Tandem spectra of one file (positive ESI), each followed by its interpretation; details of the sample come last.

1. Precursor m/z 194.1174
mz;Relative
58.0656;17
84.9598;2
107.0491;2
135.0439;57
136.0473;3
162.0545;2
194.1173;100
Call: Tentatively (4-carboxyphenyl)methyl-trimethylazanium, C[N+](C)(C)Cc1ccc(C(=O)O)cc1 (C11H16NO2, [M]+). Estimated probability 0.58. Retention time: 3.1 min.
Structure candidates for C11H16NO2 [M]+, most likely first: (4-carboxyphenyl)methyl-trimethylazanium, C[N+](C)(C)Cc1ccc(C(=O)O)cc1 (0.58) | (3-carboxyphenyl)methyl-trimethylazanium, C[N+](C)(C)Cc1cccc(C(=O)O)c1 (0.06) | none of these (0.36)
Assigned peaks: 58.0656 = C3H8N+ | 107.0491 = C7H7O+ | 135.0439 = C8H7O2+ | 194.1173 = C11H16NO2+ precursor

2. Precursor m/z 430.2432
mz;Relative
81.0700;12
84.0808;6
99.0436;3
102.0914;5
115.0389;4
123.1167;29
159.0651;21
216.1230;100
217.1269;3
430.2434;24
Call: [M+H]+ of C21H35NO8, probably COC(=O)CCC(=O)OCCN1C(C)(C)CC(OC(=O)CCC(=O)OC)CC1(C)C. Class: Carboxylic acids and derivatives. Estimated probability 0.77. Retention time: 3.1 min.
Structure candidates for C21H35NO8 [M+H]+, most likely first: COC(=O)CCC(=O)OCCN1C(C)(C)CC(OC(=O)CCC(=O)OC)CC1(C)C (0.77) | none of these (0.23)
Assigned peaks: 81.0700 = C6H9+ | 84.0808 = C5H10N+ tetrahydropyridinium (piperidine type) | 102.0914 = C5H12NO+ | 115.0389 = C5H7O3+ (*C(=O)CCC(=O)OC) | 123.1167 = C9H15+ | 159.0651 = C7H11O4+ (*CCOC(=O)CCC(=O)OC) | 216.1230 = C10H18NO4+ | 430.2434 = C21H36NO8+ precursor

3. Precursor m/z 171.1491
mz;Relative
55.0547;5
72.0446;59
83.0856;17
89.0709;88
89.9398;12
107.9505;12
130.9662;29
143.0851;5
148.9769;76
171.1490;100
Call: Tentatively 3-Cyclohexyl-1,1-dimethylurea, CN(C)C(=O)NC1CCCCC1 (C9H18N2O, [M+H]+). Estimated probability 0.60. Retention time: 3.1 min.
Structure candidates for C9H18N2O [M+H]+, most likely first: 3-Cyclohexyl-1,1-dimethylurea, CN(C)C(=O)NC1CCCCC1 (0.60) | none of these (0.40)
Assigned peaks: 55.0547 = C4H7+ | 72.0446 = C3H6NO+ | 83.0856 = C6H11+ | 89.0709 = C3H9N2O+ | 171.1490 = C9H19N2O+ precursor

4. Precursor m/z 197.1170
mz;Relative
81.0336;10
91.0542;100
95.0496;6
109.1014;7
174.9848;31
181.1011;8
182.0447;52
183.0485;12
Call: Tentative composition C11H17O3+. This scan alone may not settle the call. Estimated probability 0.85. Retention time: 3.2 min.
Assigned peaks: 81.0336 = C5H5O+ | 91.0542 = C7H7+ | 95.0496 = C6H7O+ | 109.1014 = C8H13+

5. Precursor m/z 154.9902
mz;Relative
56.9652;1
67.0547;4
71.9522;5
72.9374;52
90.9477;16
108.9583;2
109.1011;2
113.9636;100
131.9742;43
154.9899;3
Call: Reads as inorganic or metal-containing ion. Estimated probability 0.80. Retention time: 3.2 min.

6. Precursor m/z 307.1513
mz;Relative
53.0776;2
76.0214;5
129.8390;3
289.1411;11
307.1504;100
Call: Ion C15H24NaO5+, likely [M+Na]+ of C15H24O5; structure open. Estimated probability 0.75. Retention time: 3.3 min.
Assigned peaks: 289.1411 = C15H22NaO4+ | 307.1504 = C15H24NaO5+ precursor

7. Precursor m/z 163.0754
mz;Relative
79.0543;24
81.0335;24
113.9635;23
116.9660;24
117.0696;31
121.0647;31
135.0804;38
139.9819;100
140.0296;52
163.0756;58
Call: Composition C10H11O2+; not identified further. This scan alone may not settle the call. Retention time: 3.3 min.

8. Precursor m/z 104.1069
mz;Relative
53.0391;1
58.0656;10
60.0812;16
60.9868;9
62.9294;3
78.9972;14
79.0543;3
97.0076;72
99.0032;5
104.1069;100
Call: Composition C5H14NO+; not identified further. Retention time: 3.3 min.

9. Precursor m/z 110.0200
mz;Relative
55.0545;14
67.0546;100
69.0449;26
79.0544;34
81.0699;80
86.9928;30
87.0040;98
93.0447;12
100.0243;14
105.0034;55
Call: Reads as magnesium adduct ion (MgC2H4N3O+). This scan alone may not settle the call. Estimated probability 0.89. Retention time: 3.3 min.

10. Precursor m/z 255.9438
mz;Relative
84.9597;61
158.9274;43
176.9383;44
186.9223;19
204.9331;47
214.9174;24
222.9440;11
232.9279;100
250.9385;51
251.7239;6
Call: Reads as inorganic or metal-containing ion. Estimated probability 0.80. Retention time: 3.4 min.

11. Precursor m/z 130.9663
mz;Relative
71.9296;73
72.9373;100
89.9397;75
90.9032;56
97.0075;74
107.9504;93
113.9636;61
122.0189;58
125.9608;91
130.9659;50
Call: Reads as iron adduct ion (FeC2H5NO2+). Estimated probability 0.97. Retention time: 3.4 min.

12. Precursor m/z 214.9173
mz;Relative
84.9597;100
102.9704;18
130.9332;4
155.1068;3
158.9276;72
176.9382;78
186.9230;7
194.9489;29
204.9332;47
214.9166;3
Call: Reads as inorganic or metal-containing ion. Estimated probability 0.80. Retention time: 3.4 min.

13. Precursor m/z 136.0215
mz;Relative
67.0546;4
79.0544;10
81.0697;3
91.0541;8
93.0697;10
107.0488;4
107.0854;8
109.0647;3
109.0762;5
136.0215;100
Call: Reads as inorganic or metal-containing ion. This scan alone may not settle the call. Estimated probability 0.78. Retention time: 3.5 min.

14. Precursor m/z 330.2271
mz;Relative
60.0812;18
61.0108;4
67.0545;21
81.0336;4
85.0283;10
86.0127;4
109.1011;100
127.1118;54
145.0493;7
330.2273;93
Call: Ion C17H32NO5+, likely [M+H]+ of C17H31NO5; structure open. Estimated probability 0.89. Retention time: 3.5 min.
Assigned peaks: 60.0812 = C3H10N+ | 67.0545 = C5H7+ | 85.0283 = C4H5O2+ | 109.1011 = C8H13+ | 127.1118 = C8H15O+ | 145.0493 = C6H9O4+ | 330.2273 = C17H32NO5+ precursor

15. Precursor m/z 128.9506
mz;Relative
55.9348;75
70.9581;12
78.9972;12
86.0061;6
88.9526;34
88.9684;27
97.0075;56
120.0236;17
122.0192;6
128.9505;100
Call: Reads as inorganic or metal-containing ion. Estimated probability 0.80. Retention time: 3.5 min.

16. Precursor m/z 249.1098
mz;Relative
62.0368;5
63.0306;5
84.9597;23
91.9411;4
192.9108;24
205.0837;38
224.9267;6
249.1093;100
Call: Tentative composition C12H18NaO4+. Another ion of the same compound would help confirm this. Retention time: 3.5 min.

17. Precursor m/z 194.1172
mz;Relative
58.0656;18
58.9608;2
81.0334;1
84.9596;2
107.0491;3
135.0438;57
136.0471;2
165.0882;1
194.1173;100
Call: Tentatively (4-carboxyphenyl)methyl-trimethylazanium, C[N+](C)(C)Cc1ccc(C(=O)O)cc1 (C11H16NO2, [M]+). Estimated probability 0.58. Retention time: 3.6 min.
Structure candidates for C11H16NO2 [M]+, most likely first: (4-carboxyphenyl)methyl-trimethylazanium, C[N+](C)(C)Cc1ccc(C(=O)O)cc1 (0.58) | (3-carboxyphenyl)methyl-trimethylazanium, C[N+](C)(C)Cc1cccc(C(=O)O)c1 (0.06) | none of these (0.36)
Assigned peaks: 58.0656 = C3H8N+ | 107.0491 = C7H7O+ | 135.0438 = C8H7O2+ | 194.1173 = C11H16NO2+ precursor

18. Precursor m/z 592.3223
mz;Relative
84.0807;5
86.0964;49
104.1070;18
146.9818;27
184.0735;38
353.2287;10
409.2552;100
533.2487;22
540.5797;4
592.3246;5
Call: Tentatively the lipid LPC 18:1;O3 (C26H52NO10P, [M+Na]+). This scan alone may not settle the call. Estimated probability 0.64. Retention time: 3.7 min.
Assigned peaks: 84.0807 = C5H10N+ | 86.0964 = C5H12N+ | 104.1070 = C5H14NO+ | 146.9818 = C2H5NaO4P+ | 353.2287 = C18H34NaO5+ | 409.2552 = C21H38NaO6+ | 533.2487 = C23H43NaO10P+ | 592.3246 = C26H52NNaO10P+ precursor

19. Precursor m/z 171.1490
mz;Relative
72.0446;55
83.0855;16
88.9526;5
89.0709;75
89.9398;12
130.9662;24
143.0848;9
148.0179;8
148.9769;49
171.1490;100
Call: Tentatively 3-Cyclohexyl-1,1-dimethylurea, CN(C)C(=O)NC1CCCCC1 (C9H18N2O, [M+H]+). Estimated probability 0.59. Retention time: 3.7 min.
Structure candidates for C9H18N2O [M+H]+, most likely first: 3-Cyclohexyl-1,1-dimethylurea, CN(C)C(=O)NC1CCCCC1 (0.59) | none of these (0.41)
Assigned peaks: 72.0446 = C3H6NO+ | 83.0855 = C6H11+ | 89.0709 = C3H9N2O+ | 171.1490 = C9H19N2O+ precursor

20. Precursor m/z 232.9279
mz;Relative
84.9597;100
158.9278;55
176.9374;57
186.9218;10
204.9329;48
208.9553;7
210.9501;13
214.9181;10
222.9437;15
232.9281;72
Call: Reads as inorganic or metal-containing ion. Estimated probability 0.80. Retention time: 3.7 min.

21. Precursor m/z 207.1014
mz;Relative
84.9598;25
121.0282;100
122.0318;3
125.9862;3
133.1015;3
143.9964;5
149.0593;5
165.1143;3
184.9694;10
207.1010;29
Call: Composition C12H15O3+; not identified further. This scan alone may not settle the call. Estimated probability 0.93. Retention time: 3.7 min.
Assigned peaks: 121.0282 = C7H5O2+ | 149.0593 = C9H9O2+ | 207.1010 = C12H15O3+ precursor

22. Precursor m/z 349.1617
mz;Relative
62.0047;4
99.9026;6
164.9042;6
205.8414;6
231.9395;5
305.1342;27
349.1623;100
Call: Tentative composition C17H26NaO6+. Retention time: 3.7 min.

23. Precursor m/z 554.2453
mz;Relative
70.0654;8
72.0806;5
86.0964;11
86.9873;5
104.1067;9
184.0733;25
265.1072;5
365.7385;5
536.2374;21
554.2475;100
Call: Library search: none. No formula scored well. By mass alone: 104.1067 C5H14NO+, 86.0964 C5H12N+, 72.0806 C4H10N+, 70.0654 C4H8N+. Often a marker: 104.1067 (choline), 70.0654 (proline immonium); isomers are possible. Retention time: 3.8 min.

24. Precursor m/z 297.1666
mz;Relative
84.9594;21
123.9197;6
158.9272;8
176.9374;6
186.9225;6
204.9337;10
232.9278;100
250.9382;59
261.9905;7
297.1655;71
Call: Reads as inorganic or metal-containing ion. Estimated probability 0.80. Retention time: 3.8 min.

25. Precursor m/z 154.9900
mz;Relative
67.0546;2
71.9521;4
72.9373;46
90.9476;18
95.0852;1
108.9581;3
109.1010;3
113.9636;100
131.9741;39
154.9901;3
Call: Reads as inorganic or metal-containing ion. Estimated probability 0.80. Retention time: 3.8 min.

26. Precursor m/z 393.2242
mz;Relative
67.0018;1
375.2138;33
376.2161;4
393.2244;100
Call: Ion C20H34NaO6+, likely [M+Na]+ of C20H34O6; structure open. Estimated probability 0.77. Retention time: 3.9 min.
Structure candidates for C20H34O6 [M+Na]+, most likely first: 6-keto-PGF1a, CCCCCC(O)C=CC1C(O)CC(O)C1CC(=O)CCCCC(=O)O (0.38) | CCCCCC(O)C=CC1OC(C(O)CC=CCCCC(=O)O)CC1O (0.10) | CC1(O)CC23CC1CCC2C(C)(O)C1CC(O)C(C)(C)C1(O)C(O)C3O (0.07) | none of these (0.45)
Assigned peaks: 375.2138 = C20H32NaO5+ | 393.2244 = C20H34NaO6+ precursor

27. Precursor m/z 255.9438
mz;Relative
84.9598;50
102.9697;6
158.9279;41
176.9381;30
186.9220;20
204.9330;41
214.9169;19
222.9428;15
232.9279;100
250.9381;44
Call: Reads as inorganic or metal-containing ion. Estimated probability 0.80. Retention time: 3.9 min.

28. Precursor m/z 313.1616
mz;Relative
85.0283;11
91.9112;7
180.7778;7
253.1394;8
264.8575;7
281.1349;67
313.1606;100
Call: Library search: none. Tentative formulas, best first: C20H25OS+, score 0.15. Precursor loses CH4O to 281.1349. By mass alone: 85.0283 C4H5O2+. Retention time: 3.9 min.

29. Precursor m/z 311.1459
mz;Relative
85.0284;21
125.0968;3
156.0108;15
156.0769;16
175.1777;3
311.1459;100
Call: Possibly a dimer of the ion at 156.0769. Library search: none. No formula scored well. By mass alone: 156.0769 C6H10N3O2+, 85.0284 C4H5O2+. Retention time: 3.9 min.

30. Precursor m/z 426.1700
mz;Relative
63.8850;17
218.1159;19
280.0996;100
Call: Tentative composition C19H28N3O6S+. This scan alone may not settle the call. Estimated probability 0.70. Retention time: 4.0 min.
Assigned peaks: 280.0996 = C14H18NO3S+

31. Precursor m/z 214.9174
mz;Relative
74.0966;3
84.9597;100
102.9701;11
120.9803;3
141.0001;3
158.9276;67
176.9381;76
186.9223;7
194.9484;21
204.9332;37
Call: Reads as inorganic or metal-containing ion. Estimated probability 0.80. Retention time: 4.0 min.

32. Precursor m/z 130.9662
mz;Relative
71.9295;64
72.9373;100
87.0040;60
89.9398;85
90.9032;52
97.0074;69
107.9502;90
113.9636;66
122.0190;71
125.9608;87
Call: Reads as iron adduct ion (FeC2H5NO2+). Estimated probability 0.97. Retention time: 4.0 min.

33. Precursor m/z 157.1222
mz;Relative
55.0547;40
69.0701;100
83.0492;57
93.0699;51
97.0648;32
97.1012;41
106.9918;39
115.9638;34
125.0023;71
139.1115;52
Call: Ion C9H17O2+, likely [M+H]+ of C9H16O2; structure open. Estimated probability 0.72. Retention time: 4.0 min.
Structure candidates for C9H16O2 [M+H]+, most likely first: Delta-nonalactone, CCCCC1CCCC(=O)O1 (0.10) | none of these (0.90)
Assigned peaks: 55.0547 = C4H7+ | 69.0701 = C5H9+ | 83.0492 = C5H7O+ | 93.0699 = C7H9+ | 97.0648 = C6H9O+ | 97.1012 = C7H13+ | 139.1115 = C9H15O+

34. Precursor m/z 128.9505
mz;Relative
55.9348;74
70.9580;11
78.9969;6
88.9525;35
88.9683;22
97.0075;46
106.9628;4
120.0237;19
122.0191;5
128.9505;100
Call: Reads as inorganic or metal-containing ion. Estimated probability 0.80. Retention time: 4.0 min.

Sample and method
Source: Mus musculus
Acquired on: Q Exactive
Preparation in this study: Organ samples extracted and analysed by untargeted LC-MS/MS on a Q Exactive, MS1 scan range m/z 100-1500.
Material: trachea
Sex: female
Dataset: ABX 3D Mouse Plates 22-28
